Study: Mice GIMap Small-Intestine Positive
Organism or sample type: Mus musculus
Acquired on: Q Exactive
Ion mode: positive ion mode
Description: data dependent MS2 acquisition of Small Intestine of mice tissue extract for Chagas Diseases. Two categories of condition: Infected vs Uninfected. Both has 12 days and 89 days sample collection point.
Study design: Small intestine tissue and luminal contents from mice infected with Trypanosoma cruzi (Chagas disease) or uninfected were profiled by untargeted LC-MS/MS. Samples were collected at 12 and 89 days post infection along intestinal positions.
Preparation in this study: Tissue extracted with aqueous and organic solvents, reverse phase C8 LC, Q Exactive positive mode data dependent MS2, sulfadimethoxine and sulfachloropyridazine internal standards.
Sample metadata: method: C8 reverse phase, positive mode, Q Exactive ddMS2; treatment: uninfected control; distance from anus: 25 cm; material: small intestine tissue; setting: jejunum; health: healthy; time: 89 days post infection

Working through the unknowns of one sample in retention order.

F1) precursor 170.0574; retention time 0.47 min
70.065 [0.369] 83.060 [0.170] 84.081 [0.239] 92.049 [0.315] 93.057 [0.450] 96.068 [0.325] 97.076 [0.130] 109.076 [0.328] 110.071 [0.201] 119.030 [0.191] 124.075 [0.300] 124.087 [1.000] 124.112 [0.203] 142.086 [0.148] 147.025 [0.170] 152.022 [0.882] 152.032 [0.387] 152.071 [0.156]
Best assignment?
The ion is C6H13KNO2+. This ion alone may not settle the call.

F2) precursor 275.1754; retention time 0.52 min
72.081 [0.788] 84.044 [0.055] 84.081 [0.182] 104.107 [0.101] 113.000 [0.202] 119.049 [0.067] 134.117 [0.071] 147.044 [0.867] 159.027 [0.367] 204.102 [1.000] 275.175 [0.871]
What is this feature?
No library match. Candidate ion formulas, none certain: C16H23N2O2+ (83% of fragment height). Low-mass fragments fit 104.107 C5H14NO+, 84.081 C5H10N+, 84.044 C4H6NO+, 72.081 C4H10N+.

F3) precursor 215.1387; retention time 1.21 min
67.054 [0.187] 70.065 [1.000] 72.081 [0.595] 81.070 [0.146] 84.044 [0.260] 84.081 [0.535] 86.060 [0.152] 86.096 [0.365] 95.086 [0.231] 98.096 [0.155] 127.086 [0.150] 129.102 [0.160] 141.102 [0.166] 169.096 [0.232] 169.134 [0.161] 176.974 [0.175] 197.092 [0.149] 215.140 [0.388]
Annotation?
Ion C10H19N2O3+, likely [M+H]+ of C10H18N2O3; structure open. Class: Carboxylic acids and derivatives.
Annotated peaks: 67.054 C5H7+ (loss of C5H12N2O3) | 70.065 C4H8N+ (loss of C6H11NO3) | 72.081 C4H10N+ (loss of C6H9NO3) | 81.070 C6H9+ (loss of C4H10N2O3) | 84.044 C4H6NO+ (loss of C6H13NO2) | 84.081 C5H10N+ (loss of C5H9NO3) | 86.060 C4H8NO+ (loss of C6H11NO2) | 86.096 C5H12N+ (loss of C5H7NO3) | 95.086 C7H11+ (loss of C3H8N2O3) | 98.096 C6H12N+ (loss of C4H7NO3) | 127.086 C6H11N2O+ (loss of C4H8O2) | 129.102 C6H13N2O+ (loss of C4H6O2) | 141.102 C7H13N2O+ (loss of C3H6O2) | 169.096 C8H13N2O2+ (loss of C2H6O) | 169.134 C9H17N2O+ (loss of CH2O2) | 215.140 C10H19N2O3+ (precursor)

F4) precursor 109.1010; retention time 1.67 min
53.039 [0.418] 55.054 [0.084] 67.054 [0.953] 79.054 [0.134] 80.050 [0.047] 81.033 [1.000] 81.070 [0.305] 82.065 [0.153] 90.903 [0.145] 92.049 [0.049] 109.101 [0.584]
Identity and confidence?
The ion is C8H13+.
Annotated peaks: 53.039 C4H5+ (loss of C4H8) | 55.054 C4H7+ (loss of C4H6) | 67.054 C5H7+ (loss of C3H6) | 79.054 C6H7+ (loss of C2H6) | 81.070 C6H9+ (loss of C2H4) | 109.101 C8H13+ (precursor)

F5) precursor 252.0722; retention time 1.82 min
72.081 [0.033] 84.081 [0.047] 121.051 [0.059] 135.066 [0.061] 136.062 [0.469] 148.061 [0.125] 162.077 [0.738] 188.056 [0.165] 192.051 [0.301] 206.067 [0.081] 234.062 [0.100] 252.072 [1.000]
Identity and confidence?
Likely 2-(9H-purin-6-ylamino)butanedioic acid, O=C(O)CC(Nc1ncnc2[nH]cnc12)C(=O)O (C9H9N5O4, [M+H]+).
Annotated peaks: 121.051 C5H5N4+ (loss of C4H5NO4) | 135.066 C6H7N4+ (loss of C3H3NO4) | 136.062 C5H6N5+ protonated adenine | 148.061 C6H6N5+ (loss of C3H4O4) | 162.077 C7H8N5+ (loss of C2H2O4) | 188.056 C8H6N5O+ (loss of CH2O2 + H2O) | 192.051 C7H6N5O2+ (loss of C2H4O2) | 206.067 C8H8N5O2+ (loss of CH2O2) | 234.062 C9H8N5O3+ (loss of H2O) | 252.072 C9H10N5O4+ (precursor)
Candidates for C9H9N5O4 [M+H]+, with the chance of each: 2-(9H-purin-6-ylamino)butanedioic acid, O=C(O)CC(Nc1ncnc2[nH]cnc12)C(=O)O (0.71) | none of these (0.29)

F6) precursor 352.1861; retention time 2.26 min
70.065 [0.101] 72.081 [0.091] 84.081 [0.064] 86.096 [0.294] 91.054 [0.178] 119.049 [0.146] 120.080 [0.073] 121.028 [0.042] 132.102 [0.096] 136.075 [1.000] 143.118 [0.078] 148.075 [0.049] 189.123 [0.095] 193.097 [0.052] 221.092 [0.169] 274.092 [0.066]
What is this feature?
[M+H]+ of C17H25N3O5; a weak lead is Tyr-Gly-Leu, CC(C)CC(NC(=O)CNC(=O)C(N)Cc1ccc(O)cc1)C(=O)O or something close to it.
Annotated peaks: 70.065 C4H8N+ | 72.081 C4H10N+ | 84.081 C5H10N+ | 86.096 C5H12N+ | 91.054 C7H7+ | 119.049 C8H7O+ | 120.080 C8H10N+ | 121.028 C7H5O2+ | 132.102 C6H14NO2+ | 136.075 C8H10NO+ | 143.118 C7H15N2O+ | 148.075 C9H10NO+ | 189.123 C8H17N2O3+ (loss of C9H9NO2) | 193.097 C10H13N2O2+ (loss of C7H13NO3) | 221.092 C11H13N2O3+ (loss of C6H13NO2)
Candidates for C17H25N3O5 [M+H]+, with the chance of each: Tyr-Gly-Leu, CC(C)CC(NC(=O)CNC(=O)C(N)Cc1ccc(O)cc1)C(=O)O (0.24) | Tyr-Gly-Ile, CCC(C)C(NC(=O)CNC(=O)C(N)Cc1ccc(O)cc1)C(=O)O (0.07) | none of these (0.69)

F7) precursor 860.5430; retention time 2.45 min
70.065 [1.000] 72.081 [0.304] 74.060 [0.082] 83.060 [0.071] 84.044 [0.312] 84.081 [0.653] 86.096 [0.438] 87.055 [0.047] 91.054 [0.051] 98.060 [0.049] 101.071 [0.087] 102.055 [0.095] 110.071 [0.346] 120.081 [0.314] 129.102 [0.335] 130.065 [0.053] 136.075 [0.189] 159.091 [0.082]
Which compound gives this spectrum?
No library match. No confident formula. Low-mass fragments fit 159.091 C10H11N2+, 136.075 C8H10NO+, 130.065 C9H8N+, 129.102 C6H13N2O+, 120.081 C8H10N+, 110.071 C5H8N3+, 102.055 C4H8NO2+, 101.071 C4H9N2O+, 91.054 C7H7+, 86.096 C5H12N+, 84.081 C5H10N+, 84.044 C4H6NO+, 83.060 C4H7N2+, 74.060 C3H8NO+, 72.081 C4H10N+, 70.065 C4H8N+.

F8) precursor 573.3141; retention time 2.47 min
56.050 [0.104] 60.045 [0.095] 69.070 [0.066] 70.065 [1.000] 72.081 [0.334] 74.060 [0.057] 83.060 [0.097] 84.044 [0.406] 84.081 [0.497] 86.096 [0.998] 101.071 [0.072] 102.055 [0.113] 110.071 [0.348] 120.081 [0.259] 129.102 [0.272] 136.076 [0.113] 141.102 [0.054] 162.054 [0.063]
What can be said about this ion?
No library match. No confident formula. Low-mass fragments fit 141.102 C7H13N2O+, 136.076 C8H10NO+, 129.102 C6H13N2O+, 120.081 C8H10N+, 110.071 C5H8N3+, 102.055 C4H8NO2+, 101.071 C4H9N2O+, 86.096 C5H12N+, 84.081 C5H10N+, 84.044 C4H6NO+, 83.060 C4H7N2+, 74.060 C3H8NO+, 72.081 C4H10N+, 70.065 C4H8N+, 69.070 C5H9+, 60.045 C2H6NO+, 56.050 C3H6N+.

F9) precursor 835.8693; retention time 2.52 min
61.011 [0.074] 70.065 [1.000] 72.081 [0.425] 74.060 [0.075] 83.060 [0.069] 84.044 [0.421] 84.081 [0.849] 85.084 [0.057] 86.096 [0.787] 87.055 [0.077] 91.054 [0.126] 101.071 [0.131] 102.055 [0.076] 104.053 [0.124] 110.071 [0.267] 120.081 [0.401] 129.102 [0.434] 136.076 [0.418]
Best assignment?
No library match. No confident formula. Low-mass fragments fit 136.076 C8H10NO+, 129.102 C6H13N2O+, 120.081 C8H10N+, 110.071 C5H8N3+, 102.055 C4H8NO2+, 101.071 C4H9N2O+, 91.054 C7H7+, 87.055 C3H7N2O+, 86.096 C5H12N+, 84.081 C5H10N+, 84.044 C4H6NO+, 83.060 C4H7N2+, 74.060 C3H8NO+, 72.081 C4H10N+, 70.065 C4H8N+.

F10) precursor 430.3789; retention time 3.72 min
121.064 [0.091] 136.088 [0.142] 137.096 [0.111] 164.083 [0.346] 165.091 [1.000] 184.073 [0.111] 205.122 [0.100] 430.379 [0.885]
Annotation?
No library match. No confident formula. Low-mass fragments fit 137.096 C9H13O+, 121.064 C8H9O+.

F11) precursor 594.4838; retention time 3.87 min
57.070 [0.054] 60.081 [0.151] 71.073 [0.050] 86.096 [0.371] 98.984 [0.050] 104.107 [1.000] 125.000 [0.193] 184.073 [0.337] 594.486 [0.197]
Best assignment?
Likely the lipid LPC O-24:0 (C32H68NO6P, [M+H]+).
Annotated peaks: 57.070 C4H9+ | 60.081 C3H10N+ | 86.096 C5H12N+ | 98.984 H4O4P+ | 104.107 C5H14NO+ | 125.000 C2H6O4P+ | 184.073 C5H15NO4P+ | 594.486 C32H69NO6P+ (precursor)

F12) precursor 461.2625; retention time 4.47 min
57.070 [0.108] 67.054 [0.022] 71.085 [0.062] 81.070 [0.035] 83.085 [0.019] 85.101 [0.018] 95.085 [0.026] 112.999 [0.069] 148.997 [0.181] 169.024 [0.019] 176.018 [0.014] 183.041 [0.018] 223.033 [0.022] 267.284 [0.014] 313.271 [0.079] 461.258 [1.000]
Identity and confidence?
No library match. No confident formula. Low-mass fragments fit 169.024 C6H5N2O4+, 95.085 C7H11+, 85.101 C6H13+, 83.085 C6H11+, 81.070 C6H9+, 71.085 C5H11+, 67.054 C5H7+, 57.070 C4H9+.

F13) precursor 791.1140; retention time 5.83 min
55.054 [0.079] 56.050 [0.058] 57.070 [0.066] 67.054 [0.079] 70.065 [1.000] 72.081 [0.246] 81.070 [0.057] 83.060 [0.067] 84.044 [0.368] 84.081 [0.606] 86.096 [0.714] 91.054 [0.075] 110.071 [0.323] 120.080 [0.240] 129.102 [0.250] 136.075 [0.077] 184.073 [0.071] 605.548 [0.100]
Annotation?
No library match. No confident formula. Low-mass fragments fit 136.075 C8H10NO+, 129.102 C6H13N2O+, 120.080 C8H10N+, 110.071 C5H8N3+, 91.054 C7H7+, 86.096 C5H12N+, 84.081 C5H10N+, 84.044 C4H6NO+, 83.060 C4H7N2+, 81.070 C6H9+, 72.081 C4H10N+, 70.065 C4H8N+, 67.054 C5H7+, 57.070 C4H9+, 56.050 C3H6N+, 55.054 C4H7+.

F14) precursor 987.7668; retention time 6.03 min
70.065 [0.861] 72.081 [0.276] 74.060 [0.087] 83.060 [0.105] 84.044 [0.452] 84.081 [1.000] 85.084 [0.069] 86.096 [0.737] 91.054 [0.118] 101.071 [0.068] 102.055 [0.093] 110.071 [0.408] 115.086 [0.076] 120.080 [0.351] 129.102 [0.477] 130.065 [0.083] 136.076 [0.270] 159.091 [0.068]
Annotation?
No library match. No confident formula. Low-mass fragments fit 159.091 C10H11N2+, 136.076 C8H10NO+, 130.065 C9H8N+, 129.102 C6H13N2O+, 120.080 C8H10N+, 115.086 C5H11N2O+, 110.071 C5H8N3+, 102.055 C4H8NO2+, 101.071 C4H9N2O+, 91.054 C7H7+, 86.096 C5H12N+, 84.081 C5H10N+, 84.044 C4H6NO+, 83.060 C4H7N2+, 74.060 C3H8NO+, 72.081 C4H10N+, 70.065 C4H8N+.

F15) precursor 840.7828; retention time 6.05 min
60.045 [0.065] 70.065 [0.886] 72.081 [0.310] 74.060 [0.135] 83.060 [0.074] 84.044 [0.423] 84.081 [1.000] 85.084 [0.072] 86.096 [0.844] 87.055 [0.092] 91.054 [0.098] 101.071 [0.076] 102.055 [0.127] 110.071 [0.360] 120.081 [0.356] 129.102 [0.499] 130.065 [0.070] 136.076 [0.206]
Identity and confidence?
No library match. No confident formula. Low-mass fragments fit 136.076 C8H10NO+, 130.065 C9H8N+, 129.102 C6H13N2O+, 120.081 C8H10N+, 110.071 C5H8N3+, 102.055 C4H8NO2+, 101.071 C4H9N2O+, 91.054 C7H7+, 87.055 C3H7N2O+, 86.096 C5H12N+, 84.081 C5H10N+, 84.044 C4H6NO+, 83.060 C4H7N2+, 74.060 C3H8NO+, 72.081 C4H10N+, 70.065 C4H8N+, 60.045 C2H6NO+.
